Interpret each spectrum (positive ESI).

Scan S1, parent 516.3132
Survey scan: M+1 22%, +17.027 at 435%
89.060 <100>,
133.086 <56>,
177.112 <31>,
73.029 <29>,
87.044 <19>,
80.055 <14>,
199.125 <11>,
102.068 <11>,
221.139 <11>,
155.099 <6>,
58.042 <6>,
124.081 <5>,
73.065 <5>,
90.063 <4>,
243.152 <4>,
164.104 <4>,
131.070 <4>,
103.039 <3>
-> Reads as multiply charged ion. This ion alone may not settle the call. Confidence 0.90. Observed at 8.7 min. Collision energy 30.

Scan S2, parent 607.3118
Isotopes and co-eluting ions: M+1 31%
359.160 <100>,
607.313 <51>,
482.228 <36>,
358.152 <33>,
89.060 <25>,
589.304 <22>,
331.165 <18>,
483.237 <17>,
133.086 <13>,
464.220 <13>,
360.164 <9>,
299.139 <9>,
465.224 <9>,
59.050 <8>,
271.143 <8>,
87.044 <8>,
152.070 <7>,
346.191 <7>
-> Best ion formula, uncertain: C33H43N4O7+. A better scan would help confirm this. Confidence 0.72. Observed at 8.7 min. Collision energy 30.
Annotated peaks: 607.313: C33H43N4O7+ (precursor); 589.304: C33H41N4O6+ (H2O lost); 483.237: C28H35O7+ (C5H8N4 lost); 482.228: C26H32N3O6+ (C7H11NO lost); 359.160: C19H23N2O5+; 358.152: C19H22N2O5+•; 346.191: C22H24N3O+; 331.165: C18H23N2O4+; 299.139: C17H19N2O3+; 271.143: C16H19N2O2+; 152.070: C8H10NO2+; 87.044: C4H7O2+; 59.050: C3H7O+

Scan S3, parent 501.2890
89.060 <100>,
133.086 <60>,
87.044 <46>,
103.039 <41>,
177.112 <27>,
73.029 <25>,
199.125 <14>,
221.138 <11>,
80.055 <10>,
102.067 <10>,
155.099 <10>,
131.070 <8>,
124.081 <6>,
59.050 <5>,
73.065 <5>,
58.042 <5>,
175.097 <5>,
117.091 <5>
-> Fragments with one fitting formula: 133.086 C6H13O3+, 131.070 C6H11O3+, 103.039 C4H7O3+, 89.060 C4H9O2+, 87.044 C4H7O2+, 73.065 C4H9O+, 73.029 C3H5O2+, 59.050 C3H7O+. Often a marker: 133.086 (polyethylene glycol unit), 89.060 (polyethylene glycol unit); isomers are possible. The spectrum may be mixed. Observed at 8.7 min. Collision energy 30.

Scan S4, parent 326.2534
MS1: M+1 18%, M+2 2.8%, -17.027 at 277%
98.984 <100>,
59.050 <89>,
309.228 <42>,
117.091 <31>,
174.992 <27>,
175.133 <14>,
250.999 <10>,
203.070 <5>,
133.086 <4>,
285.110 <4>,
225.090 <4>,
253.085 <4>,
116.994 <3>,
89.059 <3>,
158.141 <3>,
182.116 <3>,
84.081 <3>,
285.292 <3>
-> Ion formula C15H36NO6+; adduct and structure open. Confidence 0.97. Observed at 8.7 min. Collision energy 30.
Annotated peaks: 309.228: C15H33O6+ (NH3 lost); 175.133: C9H19O3+ (C6H17NO3 lost); 133.086: C6H13O3+ (C9H23NO3 lost); 117.091: C6H13O2+; 59.050: C3H7O+

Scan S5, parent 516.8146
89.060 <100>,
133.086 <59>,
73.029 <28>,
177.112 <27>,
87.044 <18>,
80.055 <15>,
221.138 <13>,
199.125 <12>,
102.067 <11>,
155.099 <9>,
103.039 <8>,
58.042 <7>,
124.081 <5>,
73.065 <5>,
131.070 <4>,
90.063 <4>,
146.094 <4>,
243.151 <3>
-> Fragments with one fitting formula: 133.086 C6H13O3+, 103.039 C4H7O3+, 89.060 C4H9O2+, 87.044 C4H7O2+, 73.065 C4H9O+, 73.029 C3H5O2+. Often a marker: 133.086 (polyethylene glycol unit), 89.060 (polyethylene glycol unit); isomers are possible. The spectrum may be mixed. Observed at 8.7 min. Collision energy 30.

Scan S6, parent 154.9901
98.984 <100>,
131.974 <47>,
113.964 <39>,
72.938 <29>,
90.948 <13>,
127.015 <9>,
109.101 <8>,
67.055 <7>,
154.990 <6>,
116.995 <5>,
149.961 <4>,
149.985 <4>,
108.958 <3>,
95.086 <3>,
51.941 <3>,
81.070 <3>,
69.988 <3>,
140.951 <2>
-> Reads as inorganic or metal-containing ion. Confidence 0.80. The spectrum may be mixed. Observed at 8.7 min. Collision energy 30.

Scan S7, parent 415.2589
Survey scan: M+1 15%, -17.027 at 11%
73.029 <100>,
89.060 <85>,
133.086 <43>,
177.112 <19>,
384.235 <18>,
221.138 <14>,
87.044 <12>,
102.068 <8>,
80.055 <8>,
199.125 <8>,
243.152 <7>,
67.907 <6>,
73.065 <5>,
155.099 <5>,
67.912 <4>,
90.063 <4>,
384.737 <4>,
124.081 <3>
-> Reads as multiply charged ion. This ion alone may not settle the call. Confidence 0.90. Observed at 8.7 min. Collision energy 30.

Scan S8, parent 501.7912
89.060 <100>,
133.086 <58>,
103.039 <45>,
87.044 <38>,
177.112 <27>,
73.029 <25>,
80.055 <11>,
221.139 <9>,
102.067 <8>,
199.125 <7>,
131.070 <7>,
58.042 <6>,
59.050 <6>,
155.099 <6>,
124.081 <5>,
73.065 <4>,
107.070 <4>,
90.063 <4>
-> Fragments with one fitting formula: 133.086 C6H13O3+, 131.070 C6H11O3+, 103.039 C4H7O3+, 89.060 C4H9O2+, 87.044 C4H7O2+, 73.029 C3H5O2+, 59.050 C3H7O+. Often a marker: 133.086 (polyethylene glycol unit), 89.060 (polyethylene glycol unit); isomers are possible. The spectrum may be mixed. Observed at 8.7 min. Collision energy 30.

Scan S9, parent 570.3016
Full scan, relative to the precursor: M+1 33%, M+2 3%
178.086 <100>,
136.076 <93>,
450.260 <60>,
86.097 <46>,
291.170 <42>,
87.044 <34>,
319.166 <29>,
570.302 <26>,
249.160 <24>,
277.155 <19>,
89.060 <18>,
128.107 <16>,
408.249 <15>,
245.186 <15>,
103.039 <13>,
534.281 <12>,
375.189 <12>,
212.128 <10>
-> Losses from the precursor: 2 H2O to 534.281, C6H10O5 to 408.249. Fragments with one fitting formula: 136.076 C8H10NO+, 128.107 C7H14NO+, 103.039 C4H7O3+, 89.060 C4H9O2+, 87.044 C4H7O2+, 86.097 C5H12N+. Often a marker: 136.076 (tyrosine immonium), 89.060 (polyethylene glycol unit), 86.097 (leucine or isoleucine immonium); isomers are possible. Candidate ion formulas, none certain: C27H44N3O10+ (score 0.27, explains 97%). Observed at 8.7 min. Collision energy 30.

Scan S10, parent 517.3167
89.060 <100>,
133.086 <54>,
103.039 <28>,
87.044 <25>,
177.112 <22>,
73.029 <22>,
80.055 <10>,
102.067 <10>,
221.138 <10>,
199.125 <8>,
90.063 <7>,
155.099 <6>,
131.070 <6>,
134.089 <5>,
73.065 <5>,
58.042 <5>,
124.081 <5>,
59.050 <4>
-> Fragments with one fitting formula: 133.086 C6H13O3+, 131.070 C6H11O3+, 103.039 C4H7O3+, 89.060 C4H9O2+, 87.044 C4H7O2+, 73.065 C4H9O+, 73.029 C3H5O2+. Often a marker: 133.086 (polyethylene glycol unit), 89.060 (polyethylene glycol unit); isomers are possible. The spectrum may be mixed. Observed at 8.7 min. Collision energy 30.

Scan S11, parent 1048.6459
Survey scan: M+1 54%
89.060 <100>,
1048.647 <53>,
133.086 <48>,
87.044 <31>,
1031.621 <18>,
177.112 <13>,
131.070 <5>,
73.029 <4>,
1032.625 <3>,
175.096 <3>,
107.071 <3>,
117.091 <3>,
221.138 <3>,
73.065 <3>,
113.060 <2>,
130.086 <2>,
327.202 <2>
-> Tentatively OCCOCCOCCOCCOCCOCCOCCOCCOCCOCCOCCOCCOCCOCCOCCOCCOCCOCCOCCOCCOCCOCCOCCO (C46H94O24, [M+NH4]+). Confidence 0.66. Observed at 8.8 min. Collision energy 30.
Annotated peaks: 1048.647: C46H98NO24+ (precursor); 1031.621: C46H95O24+ (NH3 lost); 177.112: C8H17O4+; 133.086: C6H13O3+; 131.070: C6H11O3+; 89.060: C4H9O2+; 87.044: C4H7O2+; 73.029: C3H5O2+
Structure candidates for C46H94O24 [M+NH4]+, most likely first: 66% OCCOCCOCCOCCOCCOCCOCCOCCOCCOCCOCCOCCOCCOCCOCCOCCOCCOCCOCCOCCOCCOCCOCCO; 34% none of these

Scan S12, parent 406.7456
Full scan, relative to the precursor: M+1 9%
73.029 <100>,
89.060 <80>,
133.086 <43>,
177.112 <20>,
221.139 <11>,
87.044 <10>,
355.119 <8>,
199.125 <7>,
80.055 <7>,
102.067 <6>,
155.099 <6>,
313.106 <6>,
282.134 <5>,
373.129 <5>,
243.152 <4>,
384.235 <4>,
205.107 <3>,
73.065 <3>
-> Reads as multiply charged ion. This ion alone may not settle the call. Confidence 0.90. Observed at 8.8 min. Collision energy 30.

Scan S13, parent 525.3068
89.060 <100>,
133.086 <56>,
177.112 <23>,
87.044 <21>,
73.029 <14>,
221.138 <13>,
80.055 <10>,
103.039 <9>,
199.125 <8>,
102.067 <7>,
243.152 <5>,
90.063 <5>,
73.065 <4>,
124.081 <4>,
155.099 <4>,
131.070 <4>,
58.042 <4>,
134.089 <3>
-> Fragments with one fitting formula: 133.086 C6H13O3+, 103.039 C4H7O3+, 89.060 C4H9O2+, 87.044 C4H7O2+, 73.029 C3H5O2+. Often a marker: 133.086 (polyethylene glycol unit), 89.060 (polyethylene glycol unit); isomers are possible. The spectrum may be mixed. Observed at 8.8 min. Collision energy 30.

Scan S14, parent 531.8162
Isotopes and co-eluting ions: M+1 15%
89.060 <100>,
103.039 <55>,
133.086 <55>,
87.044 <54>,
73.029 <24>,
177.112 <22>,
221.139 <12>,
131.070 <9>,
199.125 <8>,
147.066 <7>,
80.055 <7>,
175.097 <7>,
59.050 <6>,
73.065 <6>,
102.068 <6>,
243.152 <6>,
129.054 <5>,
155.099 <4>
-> Fragments with one fitting formula: 133.086 C6H13O3+, 131.070 C6H11O3+, 103.039 C4H7O3+, 89.060 C4H9O2+, 87.044 C4H7O2+, 73.065 C4H9O+, 73.029 C3H5O2+, 59.050 C3H7O+. Often a marker: 133.086 (polyethylene glycol unit), 89.060 (polyethylene glycol unit); isomers are possible. Observed at 8.8 min. Collision energy 30.

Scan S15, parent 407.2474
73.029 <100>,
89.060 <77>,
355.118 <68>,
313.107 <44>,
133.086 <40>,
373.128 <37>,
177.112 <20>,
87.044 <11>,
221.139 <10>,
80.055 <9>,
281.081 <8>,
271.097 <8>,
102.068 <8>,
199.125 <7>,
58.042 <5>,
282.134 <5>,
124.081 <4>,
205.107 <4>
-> Fragments with one fitting formula: 133.086 C6H13O3+, 89.060 C4H9O2+, 87.044 C4H7O2+, 73.029 C3H5O2+. Often a marker: 133.086 (polyethylene glycol unit), 89.060 (polyethylene glycol unit); isomers are possible. The spectrum may be mixed. Observed at 8.8 min. Collision energy 30.

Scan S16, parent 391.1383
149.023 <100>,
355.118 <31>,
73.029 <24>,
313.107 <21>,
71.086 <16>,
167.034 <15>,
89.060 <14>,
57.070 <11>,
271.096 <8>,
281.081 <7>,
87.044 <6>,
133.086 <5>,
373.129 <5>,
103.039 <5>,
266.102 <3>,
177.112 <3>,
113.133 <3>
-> Best ion formula, uncertain: C20H23O8+. Confidence 0.60. The spectrum may be mixed. Observed at 8.8 min. Collision energy 30.
Annotated peaks: 373.129: C20H21O7+ (H2O lost); 355.118: C20H19O6+ (2 H2O lost); 313.107: C18H17O5+ (C2H6O3 lost); 281.081: C17H13O4+ (C3H10O4 lost); 271.096: C16H15O4+ (C4H8O4 lost); 167.034: C8H7O4+; 149.023: C8H5O3+; 133.086: C6H13O3+; 103.039: C4H7O3+; 89.060: C4H9O2+; 87.044: C4H7O2+; 73.029: C3H5O2+; 71.086: C5H11+; 57.070: C4H9+

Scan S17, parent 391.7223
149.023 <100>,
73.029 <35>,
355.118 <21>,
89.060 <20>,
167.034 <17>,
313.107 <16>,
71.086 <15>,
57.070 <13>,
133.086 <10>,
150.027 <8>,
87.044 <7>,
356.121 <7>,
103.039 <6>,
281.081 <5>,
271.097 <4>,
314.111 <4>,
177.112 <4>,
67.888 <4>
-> Fragments with one fitting formula: 133.086 C6H13O3+, 103.039 C4H7O3+, 89.060 C4H9O2+, 87.044 C4H7O2+, 73.029 C3H5O2+, 71.086 C5H11+, 57.070 C4H9+. Often a marker: 89.060 (polyethylene glycol unit); isomers are possible. The spectrum may be mixed. Observed at 8.8 min. Collision energy 30.

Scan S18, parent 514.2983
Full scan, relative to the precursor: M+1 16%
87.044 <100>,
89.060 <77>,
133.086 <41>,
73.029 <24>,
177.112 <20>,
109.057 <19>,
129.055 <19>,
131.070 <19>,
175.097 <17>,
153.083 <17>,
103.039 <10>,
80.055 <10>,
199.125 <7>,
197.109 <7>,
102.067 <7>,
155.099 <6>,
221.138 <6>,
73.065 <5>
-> Fragments with one fitting formula: 133.086 C6H13O3+, 131.070 C6H11O3+, 129.055 C6H9O3+, 103.039 C4H7O3+, 89.060 C4H9O2+, 87.044 C4H7O2+, 73.029 C3H5O2+. Often a marker: 133.086 (polyethylene glycol unit), 89.060 (polyethylene glycol unit); isomers are possible. Observed at 8.8 min. Collision energy 30.

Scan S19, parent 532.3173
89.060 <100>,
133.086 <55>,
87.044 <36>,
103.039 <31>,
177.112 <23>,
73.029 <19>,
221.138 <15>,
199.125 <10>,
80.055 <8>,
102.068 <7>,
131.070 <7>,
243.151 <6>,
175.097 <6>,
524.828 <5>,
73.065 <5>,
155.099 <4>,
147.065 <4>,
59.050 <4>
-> Fragments with one fitting formula: 133.086 C6H13O3+, 131.070 C6H11O3+, 103.039 C4H7O3+, 89.060 C4H9O2+, 87.044 C4H7O2+, 73.029 C3H5O2+. Often a marker: 133.086 (polyethylene glycol unit), 89.060 (polyethylene glycol unit); isomers are possible. The spectrum may be mixed. Observed at 8.8 min. Collision energy 30.

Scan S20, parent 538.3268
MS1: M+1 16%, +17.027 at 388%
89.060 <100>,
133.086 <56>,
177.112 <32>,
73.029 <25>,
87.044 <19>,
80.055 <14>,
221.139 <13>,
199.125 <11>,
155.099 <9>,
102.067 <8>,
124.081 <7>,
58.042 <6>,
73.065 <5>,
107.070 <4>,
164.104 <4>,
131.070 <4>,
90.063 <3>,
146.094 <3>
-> Reads as multiply charged ion. This ion alone may not settle the call. Confidence 0.90. Observed at 8.8 min. Collision energy 30.

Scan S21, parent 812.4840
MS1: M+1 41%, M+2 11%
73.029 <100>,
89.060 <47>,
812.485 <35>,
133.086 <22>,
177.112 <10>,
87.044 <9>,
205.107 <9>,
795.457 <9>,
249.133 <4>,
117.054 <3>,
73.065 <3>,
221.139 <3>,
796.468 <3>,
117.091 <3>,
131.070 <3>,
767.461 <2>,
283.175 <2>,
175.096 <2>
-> Ion C35H74NO19+, likely [M+NH4]+ of C35H70O19; structure open. Confidence 0.75. Observed at 8.8 min. Collision energy 30.
Annotated peaks: 812.485: C35H74NO19+ (precursor); 795.457: C35H71O19+ (NH3 lost); 249.133: C11H21O6+; 205.107: C9H17O5+; 177.112: C8H17O4+; 133.086: C6H13O3+; 89.060: C4H9O2+; 87.044: C4H7O2+; 73.029: C3H5O2+
Structure candidates for C35H70O19 [M+NH4]+, most likely first: 13% O=COCCOCCOCCOCCOCCOCCOCCOCCOCCOCCOCCOCCOCCOCCOCCOCCOCCO (in silico); 9% COC(=O)COCCOCCOCCOCCOCCOCCOCCOCCOCCOCCOCCOCCOCCOCCOCCOCCO; 7% O=C(O)CCOCCOCCOCCOCCOCCOCCOCCOCCOCCOCCOCCOCCOCCOCCOCCOCCO; 71% none of these

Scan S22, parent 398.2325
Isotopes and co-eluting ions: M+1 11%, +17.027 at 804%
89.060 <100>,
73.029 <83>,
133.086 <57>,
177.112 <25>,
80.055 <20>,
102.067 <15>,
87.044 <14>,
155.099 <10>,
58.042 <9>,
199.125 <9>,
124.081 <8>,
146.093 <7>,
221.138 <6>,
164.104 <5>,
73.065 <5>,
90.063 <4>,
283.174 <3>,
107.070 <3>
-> Fragments with one fitting formula: 133.086 C6H13O3+, 89.060 C4H9O2+, 87.044 C4H7O2+, 73.029 C3H5O2+. Often a marker: 133.086 (polyethylene glycol unit), 89.060 (polyethylene glycol unit); isomers are possible. Observed at 8.8 min. Collision energy 30.

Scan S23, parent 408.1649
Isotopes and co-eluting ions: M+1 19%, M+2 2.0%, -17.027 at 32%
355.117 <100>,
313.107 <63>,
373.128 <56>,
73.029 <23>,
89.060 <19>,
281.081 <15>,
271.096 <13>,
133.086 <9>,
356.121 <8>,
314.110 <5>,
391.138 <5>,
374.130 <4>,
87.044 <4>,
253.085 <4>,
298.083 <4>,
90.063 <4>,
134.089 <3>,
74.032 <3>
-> Tentatively COc1cc(CCC(=O)O)cc(-c2cc(CCC(=O)O)cc(OC)c2O)c1O (C20H22O8, [M+NH4]+). Class: Phenylpropanoic acids. Confidence 0.61. Observed at 8.8 min. Collision energy 30.
Annotated peaks: 391.138: C20H23O8+ (NH3 lost); 373.128: C20H21O7+ (H2O + NH3 lost); 355.117: C20H19O6+ (2 H2O + NH3 lost); 313.107: C18H17O5+ (C2H9NO3 lost); 281.081: C17H13O4+ (C3H13NO4 lost); 271.096: C16H15O4+ (C4H11NO4 lost); 133.086: C6H13O3+; 89.060: C4H9O2+; 87.044: C4H7O2+; 73.029: C3H5O2+
Structure candidates for C20H22O8 [M+NH4]+, most likely first: 61% COc1cc(CCC(=O)O)cc(-c2cc(CCC(=O)O)cc(OC)c2O)c1O; 39% none of these

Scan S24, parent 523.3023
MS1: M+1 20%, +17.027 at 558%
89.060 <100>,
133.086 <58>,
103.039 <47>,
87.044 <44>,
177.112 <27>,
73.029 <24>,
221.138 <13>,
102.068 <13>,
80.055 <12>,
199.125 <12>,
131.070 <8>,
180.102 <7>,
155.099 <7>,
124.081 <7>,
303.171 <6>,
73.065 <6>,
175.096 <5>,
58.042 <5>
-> Candidate ion formulas, none certain: C25H48O9P+ (score 0.63, explains 86%); C26H48ClO8+ (score 0.14, explains 83%). If right, neutral C25H47O9P, [M+H]+. Assuming C25H48O9P+: fragments: 303.171 C15H28O4P+, 221.138 C10H21O5+, 177.112 C8H17O4+, 175.096 C8H15O4+, 133.086 C6H13O3+, 131.070 C6H11O3+, 103.039 C4H7O3+, 89.060 C4H9O2+, 87.044 C4H7O2+, 73.065 C4H9O+, 73.029 C3H5O2+. Observed at 8.8 min. Collision energy 30.

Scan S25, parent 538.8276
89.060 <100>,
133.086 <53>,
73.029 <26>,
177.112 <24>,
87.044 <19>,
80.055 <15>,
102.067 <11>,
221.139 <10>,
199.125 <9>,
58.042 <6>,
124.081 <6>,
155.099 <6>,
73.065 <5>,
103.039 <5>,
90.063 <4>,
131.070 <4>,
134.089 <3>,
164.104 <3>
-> Fragments with one fitting formula: 133.086 C6H13O3+, 89.060 C4H9O2+, 87.044 C4H7O2+, 73.065 C4H9O+, 73.029 C3H5O2+. Often a marker: 133.086 (polyethylene glycol unit), 89.060 (polyethylene glycol unit); isomers are possible. The spectrum may be mixed. Observed at 8.8 min. Collision energy 30.

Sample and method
Instrument: Thermo Scientific Q Exactive Plus
